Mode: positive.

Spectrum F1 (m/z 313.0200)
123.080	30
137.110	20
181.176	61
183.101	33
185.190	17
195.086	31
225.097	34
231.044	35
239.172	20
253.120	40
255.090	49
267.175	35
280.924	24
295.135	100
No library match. Formula: undetermined. Retention 2.6 min.

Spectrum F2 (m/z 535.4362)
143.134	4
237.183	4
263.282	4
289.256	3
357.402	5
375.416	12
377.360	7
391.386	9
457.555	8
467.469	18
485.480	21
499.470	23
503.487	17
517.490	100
Best ion formula, uncertain: C33H59O5+. A better scan would help confirm this. Much of the strong signal is not assigned to this ion. Retention 9.8 min.

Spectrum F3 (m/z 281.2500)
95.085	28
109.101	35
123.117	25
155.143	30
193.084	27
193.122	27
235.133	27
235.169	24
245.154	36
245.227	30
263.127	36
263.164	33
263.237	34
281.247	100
Best ion formula, uncertain: C18H33O2+. Retention 10.3 min.
Annotated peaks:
  95.085 C7H11+ loss of C11H22O2
  109.101 C8H13+ loss of C10H20O2
  123.117 C9H15+ loss of C9H18O2
  155.143 C10H19O+ loss of C8H14O
  245.227 C18H29+ loss of 2 H2O
  263.237 C18H31O+ loss of H2O
  281.247 C18H33O2+ precursor

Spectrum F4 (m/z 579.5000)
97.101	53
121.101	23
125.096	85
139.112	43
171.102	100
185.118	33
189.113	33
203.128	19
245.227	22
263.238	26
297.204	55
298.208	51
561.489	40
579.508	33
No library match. Formula: undetermined. Losses from the precursor: H2O to 561.489. Fragments with one fitting formula: 139.112 C9H15O+, 121.101 C9H13+, 97.101 C7H13+. Retention 10.6 min.

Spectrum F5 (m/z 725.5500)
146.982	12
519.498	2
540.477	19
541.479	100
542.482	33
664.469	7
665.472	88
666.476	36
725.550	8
A weak lead: SM 34:2;O2, C39H77N2O6P, [M+Na]+. The selected precursor is its M+2 isotope peak. Retention 16.4 min.

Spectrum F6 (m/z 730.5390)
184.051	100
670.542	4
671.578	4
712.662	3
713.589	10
Ion C40H77NO8P+, likely [M+H]+ of C40H76NO8P; structure open. Class: Glycerophospholipids. Retention 17.3 min.

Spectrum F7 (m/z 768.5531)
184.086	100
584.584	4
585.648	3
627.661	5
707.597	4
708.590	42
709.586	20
Best ion formula, uncertain: C43H79NO8P+. A better scan would help confirm this. Retention 17.8 min.

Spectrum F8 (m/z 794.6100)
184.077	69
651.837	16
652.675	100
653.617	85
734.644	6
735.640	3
Best ion formula, uncertain: C46H85NO7P+. A better scan would help confirm this. Retention 20.7 min.
Annotated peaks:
  184.077 C12H10NO+

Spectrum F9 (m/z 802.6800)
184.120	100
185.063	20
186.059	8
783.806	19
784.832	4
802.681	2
Best ion formula, uncertain: C45H93N3O6P+. This ion alone may not settle the call. Retention 22.6 min.

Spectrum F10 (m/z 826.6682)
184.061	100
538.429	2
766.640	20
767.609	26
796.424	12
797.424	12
A weak lead: PC 40:1, C48H94NO8P, [M+H-H2O]+. Retention 23.4 min.
Annotated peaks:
  184.061 C8H10NO4+

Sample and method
Organism: Homo sapiens
Instrument: LTQ Velos ETD
Clinical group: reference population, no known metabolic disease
Material: blood plasma
Method: LC-MS/MS lipidomics positive mode
Study: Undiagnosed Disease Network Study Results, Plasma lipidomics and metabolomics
